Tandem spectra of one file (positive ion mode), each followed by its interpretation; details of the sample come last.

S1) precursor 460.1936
strong (>30%): 166.0708 [C5H12NO5+] 180.0878 [C7H10N5O+] 194.1039 [C8H12N5O+] 313.1387
medium (5-30%): 102.0534 106.0669 125.0747 129.1041 135.0575 147.0767 [C5H11N2O3+] 153.0650 [C7H9N2O2+] 177.0815 181.0903 314.1431
Result: Tentatively 5-methyltetrahydrofolic acid, CN1c2c(nc(N)[nH]c2=O)NCC1CNc1ccc(C(=O)NC(CCC(=O)O)C(=O)O)cc1 (C20H25N7O6, [M+H]+). Class: Pteridines and derivatives. Confidence 0.58. It comes off at 2.6 min.
Chance of each structure for C20H25N7O6 [M+H]+: 5-methyltetrahydrofolic acid, CN1c2c(nc(N)[nH]c2=O)NCC1CNc1ccc(C(=O)NC(CCC(=O)O)C(=O)O)cc1 (0.58); Nc1nc2c(c(=O)[nH]1)NC(CCNc1ccc(C(=O)NC(CCC(=O)O)C(=O)O)cc1)CN2 (0.09); none of these (0.33)

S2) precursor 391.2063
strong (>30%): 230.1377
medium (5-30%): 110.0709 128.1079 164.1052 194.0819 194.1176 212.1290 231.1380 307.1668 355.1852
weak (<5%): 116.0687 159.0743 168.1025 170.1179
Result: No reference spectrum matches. No formula scored well. Precursor loses 2 H2O to 355.1852. By mass alone: 110.0709 C5H8N3+. It comes off at 2.7 min.

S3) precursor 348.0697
strong (>30%): 136.0603 [C4H10NO4+]
medium (5-30%): 97.0304 110.0729 119.0369 120.0809 [C8H10N+] 137.0653 166.1218 198.1194
weak (<5%): 127.0878 129.0957 134.0619 135.0402 [C3H7N2O4+] 137.0450 196.0700
Result: Likely adenosine 5'-monophosphate, Nc1ncnc2c1ncn2C1OC(COP(=O)(O)O)C(O)C1O or a close isomer (C10H14N5O7P, [M+H]+). Confidence 0.72. It comes off at 3.0 min.
Chance of each structure for C10H14N5O7P [M+H]+: adenosine 5'-monophosphate, Nc1ncnc2c1ncn2C1OC(COP(=O)(O)O)C(O)C1O (0.28); 2'-Adenylic acid, Nc1ncnc2c1ncn2C1OC(CO)C(O)C1OP(=O)(O)O (0.12); N=c1ncn(C2OC(COP(=O)(O)O)C(O)C2O)c2nc[nH]c12 (0.05); 3'-AMP, Nc1ncnc2c1ncn2C1OC(CO)C(OP(=O)(O)O)C1O (0.05); Alpha-adenosine monophosphate, Nc1ncnc2ncn(C3OC(COP(=O)(O)O)C(O)C3O)c12 (0.03); none of these (0.47)

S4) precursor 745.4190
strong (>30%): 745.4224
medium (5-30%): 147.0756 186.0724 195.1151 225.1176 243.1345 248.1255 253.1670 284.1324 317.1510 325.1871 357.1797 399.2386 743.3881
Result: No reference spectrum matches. No formula scored well. By mass alone: 147.0756 C5H11N2O3+. It comes off at 3.1 min.

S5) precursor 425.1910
strong (>30%): 116.0688 120.0812 [C8H10N+] 264.1216 [C14H18NO4+]
medium (5-30%): 110.0689 130.0674 132.0795 [C9H10N+] 144.0754 162.0901 [C10H12NO+] 171.0780 198.0887 [C10H14O4+•] 210.0946 247.1128 341.1501 [C19H21N2O4+] 389.1671
Result: Tentative composition C20H29N2O8+. This spectrum alone may not be enough to confirm it. Confidence 0.57. It comes off at 3.1 min.

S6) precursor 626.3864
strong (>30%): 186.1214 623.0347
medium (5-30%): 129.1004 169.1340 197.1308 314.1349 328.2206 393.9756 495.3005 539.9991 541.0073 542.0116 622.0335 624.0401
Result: Likely formula C29H51N7O8 ([M+H]+, ion C29H52N7O8+). Some main peaks are unassigned, so the spectrum may be mixed. It comes off at 3.3 min.

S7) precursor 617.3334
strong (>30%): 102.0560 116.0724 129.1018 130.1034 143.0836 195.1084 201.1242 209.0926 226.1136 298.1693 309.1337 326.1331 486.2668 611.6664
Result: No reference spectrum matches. No formula scored well. By mass alone: 129.1018 C6H13N2O+. It comes off at 3.5 min.

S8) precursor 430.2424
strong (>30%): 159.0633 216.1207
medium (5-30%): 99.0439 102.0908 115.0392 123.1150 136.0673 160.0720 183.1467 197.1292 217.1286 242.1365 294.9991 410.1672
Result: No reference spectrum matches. No formula scored well. By mass alone: 115.0392 C5H7O3+, 99.0439 C5H7O2+. It comes off at 3.7 min.

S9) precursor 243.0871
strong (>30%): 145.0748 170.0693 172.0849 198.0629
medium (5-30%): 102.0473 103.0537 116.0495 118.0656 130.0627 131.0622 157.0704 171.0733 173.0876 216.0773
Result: The ion is C12H11N4O2+. This scan alone may not settle the call. Some main peaks are unassigned, so the spectrum may be mixed. It comes off at 3.8 min.

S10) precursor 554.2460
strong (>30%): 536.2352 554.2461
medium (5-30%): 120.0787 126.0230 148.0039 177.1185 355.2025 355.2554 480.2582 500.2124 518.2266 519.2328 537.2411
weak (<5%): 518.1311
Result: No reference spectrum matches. Candidate ion formulas, none certain: C27H35F3N3O6+ 0.11. Precursor loses H2O to 536.2352, 3 H2O to 500.2124. It comes off at 4.4 min.

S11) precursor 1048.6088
strong (>30%): 478.2589 480.2705 496.2773 498.2868 514.2851 532.2911
medium (5-30%): 462.2650 479.2563 497.2813 515.2860 516.2948 533.2983 1031.6083 [C52H93N3O13S2+•] 1032.5934 [C52H92N2O14S2+•]
Result: Tentatively Taurocholic acid, CC(CCC(=O)NCCS(=O)(=O)O)C1CCC2C3C(O)CC4CC(O)CCC4(C)C3CC(O)C12C or a related isomer (C26H45NO7S, [2M+NH4]+). Another ion of the same compound would help confirm this. Confidence 0.61. It comes off at 4.4 min.

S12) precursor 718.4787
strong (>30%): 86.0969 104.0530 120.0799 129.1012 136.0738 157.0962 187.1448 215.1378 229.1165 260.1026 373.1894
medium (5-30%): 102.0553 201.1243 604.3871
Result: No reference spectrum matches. No formula scored well. By mass alone: 120.0799 C8H10N+, 102.0553 C4H8NO2+, 86.0969 C5H12N+. It comes off at 4.4 min.

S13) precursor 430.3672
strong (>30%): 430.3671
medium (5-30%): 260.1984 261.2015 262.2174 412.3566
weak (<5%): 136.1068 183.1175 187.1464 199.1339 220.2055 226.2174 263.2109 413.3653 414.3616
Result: Tentative composition C28H48NO2+. It comes off at 4.8 min.

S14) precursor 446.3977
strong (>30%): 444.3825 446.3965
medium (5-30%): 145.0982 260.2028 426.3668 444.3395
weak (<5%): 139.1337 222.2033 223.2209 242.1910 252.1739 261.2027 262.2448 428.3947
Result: Tentative composition C29H52NO2+. It comes off at 5.1 min.

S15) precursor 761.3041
strong (>30%): 129.1012 [C6H13N2O+] 299.1404 [C20H17N3+•] 475.1683 [C23H27N2O9+]
medium (5-30%): 86.0942 102.0557 120.0795 [C8H10N+] 136.0769 155.0783 157.0981 244.0903 245.1290 [C14H17N2O2+] 261.1092 300.1439 340.1778
Result: Tentatively Bilirubin glucuronide, C=CC1=C(C)C(=Cc2[nH]c(Cc3[nH]c(C=C4NC(=O)C(C)=C4C=C)c(C)c3CCC(=O)O)c(CCC(=O)OC3OC(C(=O)O)C(O)C(O)C3O)c2C)NC1=O or a related isomer (C39H44N4O12, [M+H]+). Class: Tetrapyrroles and derivatives. This scan alone may not settle the call. Confidence 0.51. It comes off at 5.7 min.
Chance of each structure for C39H44N4O12 [M+H]+: Bilirubin glucuronide, C=CC1=C(C)C(=Cc2[nH]c(Cc3[nH]c(C=C4NC(=O)C(C)=C4C=C)c(C)c3CCC(=O)O)c(CCC(=O)OC3OC(C(=O)O)C(O)C(O)C3O)c2C)NC1=O (0.19); mono(glucosyluronic acid)bilirubin, C=CC1=C(C)C(=Cc2[nH]c(Cc3[nH]c(C=C4NC(=O)C(C)=C4C=C)c(C)c3CCC(=O)OC3OC(C(=O)O)C(O)C(O)C3O)c(CCC(=O)O)c2C)NC1=O (0.17); none of these (0.64)

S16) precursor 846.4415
strong (>30%): 119.0852 [C9H11+] 135.0789 281.1367 [C15H21O5+] 415.2115 [C24H31O6+]
medium (5-30%): 102.0552 [C4H8NO2+] 120.0817 129.1000 136.0758 [C8H10NO+] 183.1465 227.1015 282.1425 385.2687 416.2144 437.1908 [C33H25O+]
Result: Tentative composition C48H64NO12+. Another ion of the same compound would help confirm this. Confidence 0.76. It comes off at 6.0 min.

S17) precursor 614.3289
strong (>30%): 188.0916 [C8H14NO4+] 311.2564 [C19H35O3+] 557.1646
medium (5-30%): 122.0591 [C7H8NO+] 129.1058 140.0692 [C7H10NO2+] 152.0578 170.0841 206.1022 [C8H16NO5+] 220.0370 [C7H11NO5P+] 294.0787 312.2579 530.2850 [C26H45NO8P+] 558.1712
Result: Tentative composition C27H53NO12P+. Confidence 0.59. It comes off at 6.0 min.
Chance of each structure for C27H52NO12P [M+H]+: CCCCCCC=CCCCCCCCC(=O)OCC(O)COP(=O)(O)OCCNCC1(O)OCC(O)C(O)C1O (in silico) (0.09); CCCCCCC=CCCCCCCCC(=O)OC(CO)COP(=O)(O)OCCNCC1(O)OCC(O)C(O)C1O (in silico) (0.04); none of these (0.87)

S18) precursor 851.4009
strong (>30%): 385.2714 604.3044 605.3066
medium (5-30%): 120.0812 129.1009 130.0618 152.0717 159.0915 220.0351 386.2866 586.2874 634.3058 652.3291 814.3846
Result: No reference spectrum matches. No formula scored well. By mass alone: 159.0915 C10H11N2+, 120.0812 C8H10N+. It comes off at 6.1 min.

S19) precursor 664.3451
strong (>30%): 361.2732 [C23H37O3+]
medium (5-30%): 119.0864 129.0553 188.0907 [C8H14NO4+] 203.1792 [C15H23+] 220.0358 [C7H11NO5P+] 268.0562 [C8H15NO7P+] 286.0648 362.2762
weak (<5%): 152.0680 206.1009 269.2230 304.0794 622.0295
Result: Likely formula C31H54NO12P ([M+H]+, ion C31H55NO12P+). Confidence 0.87. It comes off at 6.1 min.
Chance of each structure for C31H54NO12P [M+H]+: CCCCCC=CCC=CCC=CCC=CCCCC(=O)OC(CO)COP(=O)(O)OCCNCC1(O)OCC(O)C(O)C1O (in silico) (0.15); CCCCCC=CCC=CCC=CCC=CCCCC(=O)OCC(O)COP(=O)(O)OCCNCC1(O)OCC(O)C(O)C1O (in silico) (0.06); none of these (0.79)

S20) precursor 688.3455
strong (>30%): 385.2735 [C25H37O3+]
medium (5-30%): 119.0856 [C9H11+] 188.0935 220.0363 [C7H11NO5P+] 268.0576 [C8H15NO7P+] 304.0716 [C15H15NO4P+] 386.2757 387.2786
weak (<5%): 91.0540 107.0831 131.0874 133.0980 143.0844 [C11H11+] 286.0677 [C8H17NO8P+]
Result: Tentative composition C33H55NO12P+. Confidence 0.66. It comes off at 6.2 min.
Chance of each structure for C33H54NO12P [M+H]+: CCC=CCC=CCC=CCC=CCC=CCC=CCCC(=O)OC(CO)COP(=O)(O)OCCNCC1(O)OCC(O)C(O)C1O (0.33); CCC=CCC=CCC=CCC=CCC=CCC=CCCC(=O)OCC(O)COP(=O)(O)OCCNCC1(O)OCC(O)C(O)C1O (0.14); none of these (0.53)

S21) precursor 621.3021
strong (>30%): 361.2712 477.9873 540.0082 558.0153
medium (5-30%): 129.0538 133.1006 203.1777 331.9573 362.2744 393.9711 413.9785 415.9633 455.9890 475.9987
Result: The ion is C29H50O12P+. Some main peaks are unassigned, so the spectrum may be mixed. It comes off at 6.2 min.

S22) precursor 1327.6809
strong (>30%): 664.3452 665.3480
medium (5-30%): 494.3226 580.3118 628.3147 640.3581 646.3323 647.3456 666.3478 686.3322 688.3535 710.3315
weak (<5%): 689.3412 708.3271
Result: Tentative composition C62H109N2O24P2+. Another ion of the same compound would help confirm this. Some main peaks are unassigned, so the spectrum may be mixed. It comes off at 6.2 min.

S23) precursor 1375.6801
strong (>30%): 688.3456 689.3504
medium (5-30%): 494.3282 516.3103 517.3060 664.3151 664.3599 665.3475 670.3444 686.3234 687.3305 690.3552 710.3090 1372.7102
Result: Tentative composition C66H109N2O24P2+. Another ion of the same compound would help confirm this. Some main peaks are unassigned, so the spectrum may be mixed. It comes off at 6.2 min.

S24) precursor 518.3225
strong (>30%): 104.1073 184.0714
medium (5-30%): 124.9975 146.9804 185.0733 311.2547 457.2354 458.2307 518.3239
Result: The ion is C26H49NO7P+. This scan alone may not settle the call. It comes off at 6.2 min.

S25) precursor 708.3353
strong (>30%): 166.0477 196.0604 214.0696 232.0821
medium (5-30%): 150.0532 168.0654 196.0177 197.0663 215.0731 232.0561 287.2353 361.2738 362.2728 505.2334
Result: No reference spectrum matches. No formula scored well. By mass alone: 168.0654 C8H10NO3+. It comes off at 6.3 min.

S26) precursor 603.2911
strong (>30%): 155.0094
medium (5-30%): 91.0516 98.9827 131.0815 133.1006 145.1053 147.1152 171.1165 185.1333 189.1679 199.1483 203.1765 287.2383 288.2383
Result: The ion is C29H48O11P+. Another ion of the same compound would help confirm this. It comes off at 6.3 min.

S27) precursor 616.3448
strong (>30%): 313.2744 [C22H35N+•]
medium (5-30%): 133.1022 152.0678 155.0048 188.0924 220.0343 250.0462 [C8H13NO6P+] 313.2270 314.2719 337.2791
weak (<5%): 98.9897 124.1279 257.2490 385.2709
Result: Likely formula C27H54NO12P ([M+H]+, ion C27H55NO12P+). Class: Glycerophospholipids. Confidence 0.85. It comes off at 6.3 min.
Chance of each structure for C27H54NO12P [M+H]+: CCCCCCCCCCCCCCCC(=O)OCC(O)COP(=O)(O)OCCNCC1(O)OCC(O)C(O)C1O (0.23); CCCCCCCCCCCCCCCC(=O)OC(CO)COP(=O)(O)OCCNCC1(O)OCC(O)C(O)C1O (0.10); none of these (0.67)

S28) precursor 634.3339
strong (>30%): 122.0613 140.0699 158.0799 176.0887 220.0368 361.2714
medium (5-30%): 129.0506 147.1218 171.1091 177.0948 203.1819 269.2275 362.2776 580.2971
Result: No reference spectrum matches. No formula scored well. It comes off at 6.3 min.

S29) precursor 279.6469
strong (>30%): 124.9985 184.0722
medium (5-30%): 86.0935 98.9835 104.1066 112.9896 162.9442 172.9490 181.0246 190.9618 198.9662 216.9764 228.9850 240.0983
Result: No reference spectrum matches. No formula scored well. It comes off at 6.4 min.

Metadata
Organism or sample type: Mus musculus
Instrument: maXis
Study design: Mouse liver extracts from antibiotic-treated mice that were gavaged with bile acids (glycocholic, taurocholic and amino acid-conjugated cholic acids). The study looks at bile acid conjugates in the liver.
Sample metadata: material: liver; treatment: antibiotics and bile acid gavage
Data set: Antibiotic Mice Liver data
